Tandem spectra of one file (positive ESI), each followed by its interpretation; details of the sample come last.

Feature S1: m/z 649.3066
83.0496/7[C5H7O+] 101.0600/2 111.0443/16[C6H7O2+] 113.0599/2 127.0754/4[C7H11O2+] 129.0547/3 155.0701/100 156.0735/8 173.0807/24[C8H13O4+] 174.0840/2 199.0963/3 217.1068/30[C10H17O5+] 218.1103/3 261.1329/2 389.1800/4 433.2068/3 605.2800/4[C28H45O14+] 649.3058/16[C30H49O15+ (precursor)]
Result: Ion formula probably C30H49O15+. Retention 5.2 min.
Structure candidates for C30H48O15 [M+H]+, most likely first: O=C1CCCCC(=O)OCCOCCOC(=O)CCCCC(=O)OCCOCCOC(=O)CCCCC(=O)OCCOCCO1 (in silico) 0.22 | not listed 0.78

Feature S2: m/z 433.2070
83.0497/7[C5H7O+] 101.0601/2 111.0443/17[C6H7O2+] 113.0600/2 127.0755/5[C7H11O2+] 129.0547/3 155.0702/100 156.0736/11 173.0808/21[C8H13O4+] 174.0842/2 217.1070/15[C10H17O5+] 218.1103/2 261.1328/2 389.1802/7[C18H29O9+] 433.2066/29[C20H33O10+ (precursor)]
Result: [M+H]+ of C20H32O10; best candidate, uncertain: 1,4,7,14,17,20-hexaoxacyclohexacosane-8,13,21,26-tetrone, O=C1CCCCC(=O)OCCOCCOC(=O)CCCCC(=O)OCCOCCO1. Likely class: Carboxylic acids and derivatives. Retention 5.2 min.
Structure candidates for C20H32O10 [M+H]+, most likely first: 1,4,7,14,17,20-hexaoxacyclohexacosane-8,13,21,26-tetrone, O=C1CCCCC(=O)OCCOCCOC(=O)CCCCC(=O)OCCOCCO1 0.67 | not listed 0.33

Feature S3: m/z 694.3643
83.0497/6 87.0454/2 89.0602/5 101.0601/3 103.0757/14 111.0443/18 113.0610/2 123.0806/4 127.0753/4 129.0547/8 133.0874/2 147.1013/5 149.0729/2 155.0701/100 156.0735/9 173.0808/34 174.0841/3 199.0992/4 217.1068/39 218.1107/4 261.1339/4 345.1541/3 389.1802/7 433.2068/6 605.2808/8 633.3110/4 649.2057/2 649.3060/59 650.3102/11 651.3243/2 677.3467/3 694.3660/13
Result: Losses from the precursor: C2H7N to 649.3060. Tentative formulas, best first: C32H56NO15+ (score 0.20, explains 96%). Retention 5.3 min.

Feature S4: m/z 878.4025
83.0497/6[C5H7O+] 89.0601/5[C4H9O2+] 107.0705/8[C4H11O3+] 111.0443/22[C6H7O2+] 129.0547/6[C6H9O3+] 149.0709/39[C8H9N2O+] 155.0701/100 156.0735/8 173.0808/30 175.0501/6[C9H7N2O2+] 175.0866/9 193.0970/32[C10H13N2O2+] 213.1020/8[C13H13N2O+] 215.1178/5[C13H15N2O+] 217.1069/42 218.1102/4 219.0762/47[C11H11N2O3+] 220.0795/6 231.1125/7[C13H15N2O2+] 241.0967/7[C14H13N2O2+] 255.1336/5[C12H19N2O4+] 259.1074/38[C14H15N2O3+] 260.1105/6 261.1330/9 281.1129/7 303.1333/7 323.1133/10 347.1597/5 365.1703/32 366.1733/7 433.2063/18 435.1740/5 450.1650/8 581.2701/8 861.3755/22[C41H57N4O16+] 862.3784/13[C40H56N5O16+]
Result: Ion formula probably C41H60N5O16+. Retention 5.2 min.

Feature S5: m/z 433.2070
83.0497/7[C5H7O+] 111.0443/16[C6H7O2+] 113.0599/2 127.0754/5[C7H11O2+] 129.0546/3 155.0701/100 156.0735/10 173.0807/21[C8H13O4+] 199.0964/2 217.1068/15[C10H17O5+] 218.1101/2 261.1325/2 389.1801/8[C18H29O9+] 433.2064/32[C20H33O10+ (precursor)]
Result: [M+H]+ of C20H32O10; best candidate, uncertain: 1,4,7,14,17,20-hexaoxacyclohexacosane-8,13,21,26-tetrone, O=C1CCCCC(=O)OCCOCCOC(=O)CCCCC(=O)OCCOCCO1. Likely class: Carboxylic acids and derivatives. Retention 5.3 min.
Structure candidates for C20H32O10 [M+H]+, most likely first: 1,4,7,14,17,20-hexaoxacyclohexacosane-8,13,21,26-tetrone, O=C1CCCCC(=O)OCCOCCOC(=O)CCCCC(=O)OCCOCCO1 0.67 | not listed 0.33

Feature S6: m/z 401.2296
83.0497/7[C5H7O+] 95.0860/7[C7H11+] 101.0601/11[C5H9O2+] 107.0859/9[C8H11+] 111.0443/23[C6H7O2+] 119.0858/7[C9H11+] 121.1014/10[C9H13+] 129.0547/25[C6H9O3+] 131.0855/11[C10H11+] 133.1012/15 145.1030/8[C11H13+] 147.0652/14[C6H11O4+] 147.1167/20[C11H15+] 155.0703/38 159.1167/14[C12H15+] 161.1325/7[C12H17+] 173.1324/24[C13H17+] 175.1481/7[C13H19+] 183.1039/10[C10H15O3+] 187.0982/8[C9H15O4+] 187.1143/17 201.1120/29[C10H17O4+] 211.1478/10[C16H19+] 255.2105/10[C19H27+] 273.1478/10[C17H21O3+] 281.2260/23[C21H29+] 285.1487/9[C18H21O3+] 291.2102/15[C22H27+] 309.2209/31[C22H29O+] 310.2236/9 327.2314/56[C22H31O2+] 328.2351/18 337.2158/38[C23H29O2+] 338.2193/12 355.2264/100[C23H31O3+] 356.2299/32
Result: Ion formula probably C24H33O5+. Retention 5.2 min.
Structure candidates, most likely first: CC(C)C1=CC23CCC4C(C)(C(=O)O)CCCC4(C)C2CC1C1C(=O)OC(=O)C13 as [M+H]+ 0.09 | CC(C)C1=CC23CCC4C(C)(C(=O)O)CCCC4(C)C2CC1C(C(=O)O)C3C(=O)O as [M+H-H2O]+ 0.05 | not listed 0.86

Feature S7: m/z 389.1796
83.0497/8[C5H7O+] 83.0862/3 101.0601/3 111.0443/16[C6H7O2+] 113.0599/4[C6H9O2+] 127.0755/6[C7H11O2+] 129.0547/6[C6H9O3+] 149.0233/85[C8H5O3+] 155.0702/100 156.0735/10 167.0338/9[C8H7O4+] 173.0808/32[C8H13O4+] 174.0839/3 187.1117/11[C13H15O+] 217.1068/15[C10H17O5+] 218.1099/2 261.1331/4 271.2058/4 345.1545/5[C16H25O8+] 389.1803/33[C18H29O9+ (precursor)]
Result: [M+H]+ of C18H28O9; best candidate, uncertain: 1,4,7,14,17-pentaoxacyclotricosane-8,13,18,23-tetrone, O=C1CCCCC(=O)OCCOC(=O)CCCCC(=O)OCCOCCO1. Retention 5.2 min.
Structure candidates for C18H28O9 [M+H]+, most likely first: 1,4,7,14,17-pentaoxacyclotricosane-8,13,18,23-tetrone, O=C1CCCCC(=O)OCCOC(=O)CCCCC(=O)OCCOCCO1 0.65 | not listed 0.35

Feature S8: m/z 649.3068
83.0496/7[C5H7O+] 101.0600/3 111.0443/21[C6H7O2+] 113.0599/2 127.0754/4[C7H11O2+] 129.0546/5[C6H9O3+] 155.0701/100 156.0735/7 173.0807/36[C8H13O4+] 174.0840/2 199.0962/3 217.1068/32[C10H17O5+] 218.1102/3 227.1276/2 261.1329/2 345.1541/2 389.1801/5[C18H29O9+] 433.2062/4 605.2800/3 633.3110/15 634.3140/3 649.3058/10[C30H49O15+ (precursor)]
Result: Ion formula probably C30H49O15+. Retention 5.3 min.
Structure candidates for C30H48O15 [M+H]+, most likely first: O=C1CCCCC(=O)OCCOCCOC(=O)CCCCC(=O)OCCOCCOC(=O)CCCCC(=O)OCCOCCO1 (in silico) 0.22 | not listed 0.78

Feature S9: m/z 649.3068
83.0497/6[C5H7O+] 101.0601/2 111.0443/17[C6H7O2+] 113.0599/2 127.0755/5[C7H11O2+] 129.0546/3 155.0701/100 156.0735/9 173.0808/23[C8H13O4+] 174.0842/3 199.0963/3 217.1069/28[C10H17O5+] 218.1103/3 261.1331/2 389.1802/4 433.2063/3 605.2802/4 649.3062/14[C30H49O15+ (precursor)]
Result: Ion formula probably C30H49O15+. Retention 5.1 min.
Structure candidates for C30H48O15 [M+H]+, most likely first: O=C1CCCCC(=O)OCCOCCOC(=O)CCCCC(=O)OCCOCCOC(=O)CCCCC(=O)OCCOCCO1 (in silico) 0.22 | not listed 0.78

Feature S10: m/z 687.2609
83.0502/1[C5H7O+] 87.0451/1 89.0601/4[C4H9O2+] 101.0610/1[C5H9O2+] 103.0758/8[C5H11O2+] 107.0720/1 111.0456/5[C6H7O2+] 129.0558/2[C6H9O3+] 133.0875/2 147.1028/1[C7H15O3+] 149.0710/5 155.0701/20 156.0754/2 173.0811/7[C8H13O4+] 177.1149/1 192.0789/1 193.0999/2 199.0984/1 208.1046/1 217.1069/8[C10H17O5+] 218.1127/1 219.0799/2 251.0825/1[C15H16KO+] 259.1107/2 261.1375/2 273.0671/1 324.1208/1 344.9801/1 365.1754/2 389.1857/1[C18H29O9+] 433.2151/4 641.2903/1 642.2916/1 687.2617/100[C30H48KO15+ (precursor)]
Result: C30H48KO15+; most likely C30H48O15 as [M+K]+. No structure assigned. Likely class: Carboxylic acids and derivatives. Another ion of the same compound would help confirm this. Retention 5.3 min.

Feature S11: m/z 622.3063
83.0497/5[C5H7O+] 85.0653/4 89.0601/4[C4H9O2+] 91.0547/3 101.0601/3 103.0757/6[C5H11O2+] 109.0652/2 111.0443/21[C6H7O2+] 113.0599/2 123.0918/8 127.0755/4 129.0547/5[C6H9O3+] 129.0911/53[C7H13O2+] 130.0945/3 133.1012/4 137.0598/3 147.1016/2 149.0710/7 155.0702/100 156.0736/8 173.0809/41[C8H13O4+] 174.0843/3 199.0965/8[C10H15O4+] 217.1070/50[C10H17O5+] 218.1101/4 261.1331/8[C12H21O6+] 345.1528/2 345.1904/6[C17H29O7+] 389.1803/9[C18H29O9+] 433.2067/23[C20H33O10+] 434.2103/5 605.2795/11[C28H45O14+] 606.2831/4
Result: C28H48NO14+; most likely C28H44O14 as [M+NH4]+. No structure assigned. Likely class: Carboxylic acids and derivatives. A better scan would help confirm this. Retention 5.1 min.

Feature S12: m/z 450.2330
83.0497/5[C5H7O+] 111.0443/14[C6H7O2+] 127.0754/3 129.0547/3 155.0701/100 156.0735/10 163.0276/2 173.0807/21[C8H13O4+] 174.0841/2 217.1068/17[C10H17O5+] 218.1103/2 261.1328/3 273.0643/2 345.1540/2 389.1802/10[C18H29O9+] 390.1835/3 433.2066/72[C20H33O10+] 434.2099/22 435.2123/3
Result: [M+NH4]+ of C20H32O10, probably 1,4,7,14,17,20-hexaoxacyclohexacosane-8,13,21,26-tetrone, O=C1CCCCC(=O)OCCOCCOC(=O)CCCCC(=O)OCCOCCO1. Likely class: Carboxylic acids and derivatives. Retention 5.1 min.
Structure candidates for C20H32O10 [M+NH4]+, most likely first: 1,4,7,14,17,20-hexaoxacyclohexacosane-8,13,21,26-tetrone, O=C1CCCCC(=O)OCCOCCOC(=O)CCCCC(=O)OCCOCCO1 0.74 | not listed 0.26

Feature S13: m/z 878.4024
83.0497/5[C5H7O+] 89.0603/5[C4H9O2+] 107.0718/7[C4H11O3+] 111.0443/23[C6H7O2+] 129.0548/5[C6H9O3+] 149.0709/36[C8H9N2O+] 155.0702/100 156.0736/8 167.0813/4 173.0808/27 175.0527/4 175.0866/8 193.0971/30[C10H13N2O2+] 213.1022/4 217.1069/32 218.1101/4 219.0762/47[C11H11N2O3+] 220.0793/5 231.1127/7[C13H15N2O2+] 241.0967/11[C14H13N2O2+] 255.1335/5[C12H19N2O4+] 259.1075/31[C14H15N2O3+] 260.1107/5 261.1335/6 277.1587/5[C20H21O+] 281.1129/7 303.1334/9 321.1446/4 347.1596/5 365.1703/31 366.1736/6 433.2062/11 435.1741/4 581.2698/7 861.3762/24[C41H57N4O16+] 862.3775/15[C40H56N5O16+]
Result: Ion formula probably C41H60N5O16+. Retention 5.1 min.

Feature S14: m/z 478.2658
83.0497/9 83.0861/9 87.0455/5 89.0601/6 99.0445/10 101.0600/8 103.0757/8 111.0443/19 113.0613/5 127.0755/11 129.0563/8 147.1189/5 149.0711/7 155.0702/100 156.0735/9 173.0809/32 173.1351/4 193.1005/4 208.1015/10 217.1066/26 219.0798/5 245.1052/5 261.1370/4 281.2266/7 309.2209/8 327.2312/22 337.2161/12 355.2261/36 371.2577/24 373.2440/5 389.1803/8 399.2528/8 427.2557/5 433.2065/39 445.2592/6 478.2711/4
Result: Losses from the precursor: C2H7N to 433.2065. Low-mass fragments fit 89.0601 C4H9O2+, 87.0455 C4H7O2+, 83.0861 C6H11+. Tentative formulas, best first: C26H40NO5S+ (score 0.09, explains 96%). Retention 5.2 min.

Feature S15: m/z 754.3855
83.0497/5[C5H7O+] 101.0601/2 111.0443/15[C6H7O2+] 113.0599/2 127.0755/4[C7H11O2+] 129.0547/5[C6H9O3+] 137.0597/2 155.0702/100 156.0736/8 173.0808/29[C8H13O4+] 174.0841/3 199.0966/3 217.1069/31[C10H17O5+] 218.1103/3 261.1330/9[C12H21O6+] 389.1803/6[C18H29O9+] 433.2067/11[C20H33O10+] 434.2097/2 477.2330/2 605.2804/4 649.3063/9[C30H49O15+] 650.3096/3 693.3323/16[C32H53O16+] 694.3356/6
Result: C34H60NO17+; most likely C34H56O17 as [M+NH4]+. No structure assigned. Retention 5.2 min.

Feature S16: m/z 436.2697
95.0859/5[C7H11+] 103.0769/4 111.0443/6[C6H7O2+] 133.1013/4 135.1185/4[C10H15+] 147.1187/8[C11H15+] 155.0702/27 156.0736/16 157.0776/11 173.0833/5 173.1349/7 187.1117/7[C13H15O+] 193.1225/4[C12H17O2+] 200.2402/5 211.1510/4 245.1573/5 273.1491/6[C17H21O3+] 281.2260/14[C21H29+] 282.2346/5 291.2112/6[C22H27+] 309.2210/17[C22H29O+] 310.2244/5 327.2315/100[C22H31O2+] 328.2349/31 337.2159/20[C23H29O2+] 338.2194/7 355.1846/5 355.2265/100[C23H31O3+] 356.2298/31 357.2405/3 373.2372/19[C23H33O4+] 374.2402/5 383.2220/10[C24H31O4+] 401.2323/10[C24H33O5+] 402.2338/4 419.2417/5[C24H35O6+]
Result: [M+NH4]+ of C24H34O6; a weak lead is CC(C)C1=CC23CCC4C(C)(C(=O)O)CCCC4(C)C2CC1C(C(=O)O)C3C(=O)O or something close to it. Retention 5.2 min.
Structure candidates for C24H34O6 [M+NH4]+, most likely first: CC(C)C1=CC23CCC4C(C)(C(=O)O)CCCC4(C)C2CC1C(C(=O)O)C3C(=O)O 0.27 | CC(C)C1=CC23CCC4C(C)(C(=O)O)CCCC4(C)C2CC1C(OC=O)C3C(=O)O 0.06 | not listed 0.67

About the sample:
Sample origin: Homo sapiens
Acquired on: Q Exactive
Preparation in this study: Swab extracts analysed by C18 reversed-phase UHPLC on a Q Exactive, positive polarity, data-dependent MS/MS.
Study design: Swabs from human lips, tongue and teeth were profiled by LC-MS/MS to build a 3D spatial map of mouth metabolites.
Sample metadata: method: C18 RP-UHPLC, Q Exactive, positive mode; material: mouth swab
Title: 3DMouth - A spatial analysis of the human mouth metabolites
Keywords: Human, Swab, Mouth, Teeth
